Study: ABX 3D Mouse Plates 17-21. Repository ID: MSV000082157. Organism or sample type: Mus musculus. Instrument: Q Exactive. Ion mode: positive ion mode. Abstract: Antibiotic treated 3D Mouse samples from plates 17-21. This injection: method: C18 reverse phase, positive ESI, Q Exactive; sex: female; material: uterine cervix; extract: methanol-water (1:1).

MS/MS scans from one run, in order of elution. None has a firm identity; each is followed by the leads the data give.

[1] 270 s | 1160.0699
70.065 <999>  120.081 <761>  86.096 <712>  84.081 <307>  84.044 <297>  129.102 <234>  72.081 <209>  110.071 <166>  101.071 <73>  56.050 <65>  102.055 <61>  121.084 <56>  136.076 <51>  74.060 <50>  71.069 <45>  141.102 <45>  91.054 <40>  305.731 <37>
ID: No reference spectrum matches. No formula scored well. Small ions: 129.102 C6H13N2O+, 120.081 C8H10N+, 110.071 C5H8N3+, 86.096 C5H12N+, 84.081 C5H10N+, 84.044 C4H6NO+, 72.081 C4H10N+, 70.065 C4H8N+. Possible markers: 120.081 (phenylalanine immonium), 110.071 (histidine immonium), 86.096 (leucine or isoleucine immonium).

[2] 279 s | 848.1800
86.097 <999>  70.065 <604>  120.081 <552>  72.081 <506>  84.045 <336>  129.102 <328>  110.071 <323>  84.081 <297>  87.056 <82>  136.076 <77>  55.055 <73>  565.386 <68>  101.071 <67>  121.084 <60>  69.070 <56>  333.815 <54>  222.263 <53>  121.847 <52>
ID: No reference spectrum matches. No formula scored well. Small ions: 129.102 C6H13N2O+, 120.081 C8H10N+, 110.071 C5H8N3+, 86.097 C5H12N+, 84.081 C5H10N+, 84.045 C4H6NO+, 72.081 C4H10N+, 70.065 C4H8N+. Possible markers: 120.081 (phenylalanine immonium), 110.071 (histidine immonium), 86.097 (leucine or isoleucine immonium).

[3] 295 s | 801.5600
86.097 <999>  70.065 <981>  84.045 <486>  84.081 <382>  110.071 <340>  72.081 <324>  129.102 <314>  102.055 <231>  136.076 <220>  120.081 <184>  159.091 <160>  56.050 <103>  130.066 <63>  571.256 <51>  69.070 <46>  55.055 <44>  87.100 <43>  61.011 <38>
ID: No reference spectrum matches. No formula scored well. Small ions: 129.102 C6H13N2O+, 110.071 C5H8N3+, 102.055 C4H8NO2+, 86.097 C5H12N+, 84.081 C5H10N+, 84.045 C4H6NO+, 72.081 C4H10N+, 70.065 C4H8N+. Possible markers: 110.071 (histidine immonium), 86.097 (leucine or isoleucine immonium), 84.081 (lysine or pipecolate immonium).
